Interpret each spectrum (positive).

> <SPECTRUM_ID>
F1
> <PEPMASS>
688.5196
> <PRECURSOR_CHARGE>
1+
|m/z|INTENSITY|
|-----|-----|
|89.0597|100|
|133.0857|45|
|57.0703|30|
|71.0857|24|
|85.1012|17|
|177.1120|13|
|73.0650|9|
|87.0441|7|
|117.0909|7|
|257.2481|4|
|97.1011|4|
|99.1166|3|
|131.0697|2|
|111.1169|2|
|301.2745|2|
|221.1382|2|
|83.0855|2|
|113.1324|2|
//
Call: Tentatively CCCCCCCCCCCCOCCOCCOCCOCCOCCOCCOCCOCCOCCOCCOCCO or a related isomer (C34H70O12, [M+NH4]+). Likely class: Organooxygen compounds. Estimated probability 0.57. RT 7.0 min.
Peak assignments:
  257.2481 = C16H33O2+
  177.1120 = C8H17O4+
  133.0857 = C6H13O3+
  117.0909 = C6H13O2+
  89.0597 = C4H9O2+
  87.0441 = C4H7O2+
  85.1012 = C6H13+
  73.0650 = C4H9O+
  71.0857 = C5H11+
  57.0703 = C4H9+
Candidates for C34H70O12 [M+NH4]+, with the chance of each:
  CCCCCCCCCCCCOCCOCCOCCOCCOCCOCCOCCOCCOCCOCCOCCO, p=57%
  not listed, p=43%

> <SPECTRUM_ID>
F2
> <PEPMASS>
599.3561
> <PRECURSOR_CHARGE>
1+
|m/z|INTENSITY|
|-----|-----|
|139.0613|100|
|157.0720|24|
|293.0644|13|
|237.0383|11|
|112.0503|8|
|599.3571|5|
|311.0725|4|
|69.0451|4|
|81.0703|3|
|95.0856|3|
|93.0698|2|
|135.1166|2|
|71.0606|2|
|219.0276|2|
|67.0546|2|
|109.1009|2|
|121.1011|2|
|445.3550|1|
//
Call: Tentative composition C33H52NaO8+. This ion alone may not settle the call. RT 6.9 min.

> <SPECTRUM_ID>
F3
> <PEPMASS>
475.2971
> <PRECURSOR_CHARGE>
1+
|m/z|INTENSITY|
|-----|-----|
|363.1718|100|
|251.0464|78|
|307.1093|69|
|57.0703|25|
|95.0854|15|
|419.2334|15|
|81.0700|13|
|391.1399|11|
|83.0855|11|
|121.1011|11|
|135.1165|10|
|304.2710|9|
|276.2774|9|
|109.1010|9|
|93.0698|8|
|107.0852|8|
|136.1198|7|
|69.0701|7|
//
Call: Tentatively bis(2,4-ditert-butylphenyl) hydrogen phosphate, CC(C)(C)c1ccc(OP(=O)(O)Oc2ccc(C(C)(C)C)cc2C(C)(C)C)c(C(C)(C)C)c1 (C28H43O4P, [M+H]+). Likely class: Organic phosphoric acids and derivatives. Estimated probability 0.52. RT 7.3 min.
Peak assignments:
  419.2334 = C24H36O4P+ (C4H8 lost)
  363.1718 = C20H28O4P+ (C8H16 lost)
  307.1093 = C16H20O4P+ (C12H24 lost)
  251.0464 = C12H12O4P+
  135.1165 = C10H15+
  109.1010 = C8H13+
  107.0852 = C8H11+
  95.0854 = C7H11+
  93.0698 = C7H9+
  83.0855 = C6H11+
  81.0700 = C6H9+
  69.0701 = C5H9+
  57.0703 = C4H9+
Candidates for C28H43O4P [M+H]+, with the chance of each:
  bis(2,4-ditert-butylphenyl) hydrogen phosphate, CC(C)(C)c1ccc(OP(=O)(O)Oc2ccc(C(C)(C)C)cc2C(C)(C)C)c(C(C)(C)C)c1, p=52%
  not listed, p=48%

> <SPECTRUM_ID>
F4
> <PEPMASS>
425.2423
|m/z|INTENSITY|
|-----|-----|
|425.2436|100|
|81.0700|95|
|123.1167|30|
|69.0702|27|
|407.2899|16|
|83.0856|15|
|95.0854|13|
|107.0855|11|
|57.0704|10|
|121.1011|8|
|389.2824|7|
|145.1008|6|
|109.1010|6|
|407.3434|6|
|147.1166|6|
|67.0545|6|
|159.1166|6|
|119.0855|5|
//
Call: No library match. No confident formula. Low-mass fragments fit 159.1166 C12H15+, 147.1166 C11H15+, 145.1008 C11H13+, 123.1167 C9H15+, 119.0855 C9H11+, 109.1010 C8H13+, 107.0855 C8H11+, 95.0854 C7H11+, 83.0856 C6H11+, 81.0700 C6H9+, 69.0702 C5H9+, 67.0545 C5H7+. RT 7.3 min.

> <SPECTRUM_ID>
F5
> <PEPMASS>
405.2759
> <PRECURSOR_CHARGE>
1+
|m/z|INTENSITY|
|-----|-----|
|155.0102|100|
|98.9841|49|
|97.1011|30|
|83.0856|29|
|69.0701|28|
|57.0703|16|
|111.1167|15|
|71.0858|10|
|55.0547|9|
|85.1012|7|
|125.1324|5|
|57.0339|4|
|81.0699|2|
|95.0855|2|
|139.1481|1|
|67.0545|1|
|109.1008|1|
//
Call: Tentative composition C21H42O5P+. Estimated probability 0.68. RT 7.3 min.
Peak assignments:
  155.0102 = C3H8O5P+
  125.1324 = C9H17+
  111.1167 = C8H15+
  98.9841 = H4O4P+
  97.1011 = C7H13+
  85.1012 = C6H13+
  83.0856 = C6H11+
  71.0858 = C5H11+
  69.0701 = C5H9+
  57.0703 = C4H9+
  55.0547 = C4H7+
Candidates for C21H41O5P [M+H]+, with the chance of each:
  1-o-(9z-octadecenyl)-glycero-2,3-cyclic-phosphate, CCCCCCCCC=CCCCCCCCCOCC1COP(=O)(O)O1, p=19%
  not listed, p=81%

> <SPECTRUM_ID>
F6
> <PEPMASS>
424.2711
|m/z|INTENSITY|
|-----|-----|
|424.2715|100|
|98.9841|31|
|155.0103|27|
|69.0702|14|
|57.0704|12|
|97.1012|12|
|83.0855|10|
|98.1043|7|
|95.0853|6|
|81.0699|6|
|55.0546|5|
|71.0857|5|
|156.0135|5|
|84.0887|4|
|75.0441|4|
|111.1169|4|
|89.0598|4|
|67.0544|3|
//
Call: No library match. No confident formula. Low-mass fragments fit 111.1169 C8H15+, 97.1012 C7H13+, 95.0853 C7H11+, 89.0598 C4H9O2+, 83.0855 C6H11+, 81.0699 C6H9+, 75.0441 C3H7O2+, 71.0857 C5H11+, 69.0702 C5H9+, 67.0544 C5H7+, 55.0546 C4H7+. RT 7.0 min.

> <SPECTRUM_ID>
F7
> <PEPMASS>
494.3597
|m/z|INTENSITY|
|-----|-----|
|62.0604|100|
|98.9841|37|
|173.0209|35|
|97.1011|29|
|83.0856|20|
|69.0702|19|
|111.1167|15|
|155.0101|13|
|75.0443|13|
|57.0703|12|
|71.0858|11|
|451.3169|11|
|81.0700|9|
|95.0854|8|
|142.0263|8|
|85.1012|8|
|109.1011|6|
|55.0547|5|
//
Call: A weak lead: LPE O-20:1, C25H52NO6P, [M+H]+. Estimated probability 0.70. RT 7.2 min.
Peak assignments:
  451.3169 = C23H48O6P+ (C2H5N lost)
  173.0209 = C3H10O6P+
  155.0101 = C3H8O5P+
  142.0263 = C2H9NO4P+
  111.1167 = C8H15+
  109.1011 = C8H13+
  98.9841 = H4O4P+
  97.1011 = C7H13+
  95.0854 = C7H11+
  85.1012 = C6H13+
  83.0856 = C6H11+
  81.0700 = C6H9+
  75.0443 = C3H7O2+
  71.0858 = C5H11+
  69.0702 = C5H9+
  62.0604 = C2H8NO+
  57.0703 = C4H9+
  55.0547 = C4H7+

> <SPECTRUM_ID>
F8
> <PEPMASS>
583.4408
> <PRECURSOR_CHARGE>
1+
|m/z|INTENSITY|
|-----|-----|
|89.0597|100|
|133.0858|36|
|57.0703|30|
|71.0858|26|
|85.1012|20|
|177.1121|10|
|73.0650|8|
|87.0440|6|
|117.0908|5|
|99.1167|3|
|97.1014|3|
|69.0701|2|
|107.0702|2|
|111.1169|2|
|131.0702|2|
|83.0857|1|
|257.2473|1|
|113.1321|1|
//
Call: Likely Polidocanol, CCCCCCCCCCCCOCCOCCOCCOCCOCCOCCOCCOCCOCCO or a close isomer (C30H62O10, [M+H]+). Likely class: Organooxygen compounds. Estimated probability 0.87. RT 7.1 min.
Peak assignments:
  177.1121 = C8H17O4+
  133.0858 = C6H13O3+
  117.0908 = C6H13O2+
  89.0597 = C4H9O2+
  87.0440 = C4H7O2+
  85.1012 = C6H13+
  73.0650 = C4H9O+
  71.0858 = C5H11+
  57.0703 = C4H9+
Candidates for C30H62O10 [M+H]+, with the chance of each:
  Polidocanol, CCCCCCCCCCCCOCCOCCOCCOCCOCCOCCOCCOCCOCCO, p=87%
  not listed, p=13%

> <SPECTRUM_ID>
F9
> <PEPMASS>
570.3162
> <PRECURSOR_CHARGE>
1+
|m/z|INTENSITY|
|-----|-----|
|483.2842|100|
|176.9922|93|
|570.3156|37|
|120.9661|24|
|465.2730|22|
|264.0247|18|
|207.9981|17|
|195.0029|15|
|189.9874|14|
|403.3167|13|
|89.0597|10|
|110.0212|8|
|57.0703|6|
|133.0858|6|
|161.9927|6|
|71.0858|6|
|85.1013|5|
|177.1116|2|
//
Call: Tentative composition C27H50NNaO8P+. Estimated probability 0.77. RT 6.9 min.
Peak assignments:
  570.3156 = C27H50NNaO8P+ precursor
  483.2842 = C24H45NaO6P+ (C3H5NO2 lost)
  465.2730 = C24H43NaO5P+ (C3H7NO3 lost)
  264.0247 = C6H12NNaO7P+
  207.9981 = C3H8NNaO6P+
  195.0029 = C3H9NaO6P+
  189.9874 = C3H6NNaO5P+
  176.9922 = C3H7NaO5P+
  161.9927 = C2H6NNaO4P+
  110.0212 = C3H5NNaO2+
  85.1013 = C6H13+
  71.0858 = C5H11+
  57.0703 = C4H9+

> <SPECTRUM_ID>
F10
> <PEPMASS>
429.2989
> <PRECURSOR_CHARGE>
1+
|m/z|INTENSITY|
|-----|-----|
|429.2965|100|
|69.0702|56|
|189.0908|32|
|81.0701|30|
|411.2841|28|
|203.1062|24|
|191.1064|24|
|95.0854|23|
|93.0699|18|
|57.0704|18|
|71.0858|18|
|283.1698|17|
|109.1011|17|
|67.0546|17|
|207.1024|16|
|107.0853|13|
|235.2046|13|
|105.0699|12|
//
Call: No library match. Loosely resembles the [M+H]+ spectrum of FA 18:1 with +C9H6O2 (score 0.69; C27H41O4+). Tentative formulas, best first: C27H41O4+, score 0.35. Low-mass fragments fit 109.1011 C8H13+, 107.0853 C8H11+, 105.0699 C8H9+, 95.0854 C7H11+, 93.0699 C7H9+, 81.0701 C6H9+, 71.0858 C5H11+, 69.0702 C5H9+, 67.0546 C5H7+. RT 6.9 min.

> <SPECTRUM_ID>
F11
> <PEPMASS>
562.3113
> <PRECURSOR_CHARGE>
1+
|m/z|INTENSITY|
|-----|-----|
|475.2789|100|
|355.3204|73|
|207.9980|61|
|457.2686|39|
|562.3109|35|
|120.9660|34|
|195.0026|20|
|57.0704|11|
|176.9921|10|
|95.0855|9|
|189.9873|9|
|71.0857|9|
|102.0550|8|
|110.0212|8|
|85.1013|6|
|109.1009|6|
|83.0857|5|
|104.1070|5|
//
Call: Probably LPS 19:0, C25H50NO9P, as [M+Na]+. Estimated probability 0.80. RT 6.9 min.
Peak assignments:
  562.3109 = C25H50NNaO9P+ precursor
  475.2789 = C22H45NaO7P+ (C3H5NO2 lost)
  457.2686 = C22H43NaO6P+ (C3H7NO3 lost)
  355.3204 = C22H43O3+
  207.9980 = C3H8NNaO6P+
  195.0026 = C3H9NaO6P+
  189.9873 = C3H6NNaO5P+
  176.9921 = C3H7NaO5P+
  110.0212 = C3H5NNaO2+
  109.1009 = C8H13+
  104.1070 = C5H14NO+
  102.0550 = C4H8NO2+
  95.0855 = C7H11+
  85.1013 = C6H13+
  83.0857 = C6H11+
  71.0857 = C5H11+
  57.0704 = C4H9+

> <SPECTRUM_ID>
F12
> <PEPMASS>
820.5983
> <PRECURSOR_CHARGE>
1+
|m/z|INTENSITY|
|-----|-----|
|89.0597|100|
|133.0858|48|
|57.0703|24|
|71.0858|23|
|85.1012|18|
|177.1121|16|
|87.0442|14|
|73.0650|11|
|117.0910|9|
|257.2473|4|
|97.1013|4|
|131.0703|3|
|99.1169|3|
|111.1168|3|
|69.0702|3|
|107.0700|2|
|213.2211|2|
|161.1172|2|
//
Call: Ion C40H86NO15+, likely [M+NH4]+ of C40H82O15; structure open. Estimated probability 0.88. RT 7.0 min.
Peak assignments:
  257.2473 = C16H33O2+
  177.1121 = C8H17O4+
  133.0858 = C6H13O3+
  117.0910 = C6H13O2+
  89.0597 = C4H9O2+
  87.0442 = C4H7O2+
  85.1012 = C6H13+
  73.0650 = C4H9O+
  71.0858 = C5H11+
  57.0703 = C4H9+
Candidates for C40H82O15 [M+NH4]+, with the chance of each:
  CCCCCCCCCCCCOCCOCCOCCOCCOCCOCCOCCOCCOCCOCCOCCOCCOCCOCCO, p=42%
  not listed, p=58%

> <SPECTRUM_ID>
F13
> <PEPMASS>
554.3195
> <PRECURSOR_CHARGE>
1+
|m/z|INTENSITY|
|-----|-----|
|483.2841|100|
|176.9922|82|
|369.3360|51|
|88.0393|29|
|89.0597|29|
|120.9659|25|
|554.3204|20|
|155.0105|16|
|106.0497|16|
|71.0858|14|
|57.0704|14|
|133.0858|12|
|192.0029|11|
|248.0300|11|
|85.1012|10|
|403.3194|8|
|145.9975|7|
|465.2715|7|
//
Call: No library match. No confident formula. Low-mass fragments fit 133.0858 C6H13O3+, 106.0497 C3H8NO3+, 89.0597 C4H9O2+, 88.0393 C3H6NO2+, 85.1012 C6H13+, 71.0858 C5H11+. Commonly read as 89.0597 (polyethylene glycol unit), though other structures fit. RT 7.3 min.

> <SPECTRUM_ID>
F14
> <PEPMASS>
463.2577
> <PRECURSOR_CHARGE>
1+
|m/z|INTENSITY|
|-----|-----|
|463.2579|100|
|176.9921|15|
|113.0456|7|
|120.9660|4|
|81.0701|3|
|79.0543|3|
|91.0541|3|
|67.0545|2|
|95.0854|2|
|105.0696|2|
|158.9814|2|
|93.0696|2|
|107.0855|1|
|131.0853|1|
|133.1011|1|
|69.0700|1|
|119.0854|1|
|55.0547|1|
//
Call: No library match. No confident formula. Low-mass fragments fit 133.1011 C10H13+, 131.0853 C10H11+, 119.0854 C9H11+, 107.0855 C8H11+, 105.0696 C8H9+, 95.0854 C7H11+, 93.0696 C7H9+, 91.0541 C7H7+, 81.0701 C6H9+, 79.0543 C6H7+, 69.0700 C5H9+, 67.0545 C5H7+. Commonly read as 91.0541 (benzyl or tropylium), though other structures fit. RT 7.3 min.

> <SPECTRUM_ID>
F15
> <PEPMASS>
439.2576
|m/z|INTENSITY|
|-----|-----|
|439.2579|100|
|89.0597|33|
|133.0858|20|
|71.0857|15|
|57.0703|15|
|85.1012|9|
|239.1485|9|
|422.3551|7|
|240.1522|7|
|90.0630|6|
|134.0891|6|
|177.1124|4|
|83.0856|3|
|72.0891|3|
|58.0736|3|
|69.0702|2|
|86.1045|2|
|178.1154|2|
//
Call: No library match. No confident formula. Low-mass fragments fit 133.0858 C6H13O3+, 89.0597 C4H9O2+, 85.1012 C6H13+, 83.0856 C6H11+, 71.0857 C5H11+, 69.0702 C5H9+, 57.0703 C4H9+. Commonly read as 133.0858 (polyethylene glycol unit), 89.0597 (polyethylene glycol unit), though other structures fit. RT 7.2 min.

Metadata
Source given for the study: environmental samples
Mass spectrometer: Q Exactive
Method: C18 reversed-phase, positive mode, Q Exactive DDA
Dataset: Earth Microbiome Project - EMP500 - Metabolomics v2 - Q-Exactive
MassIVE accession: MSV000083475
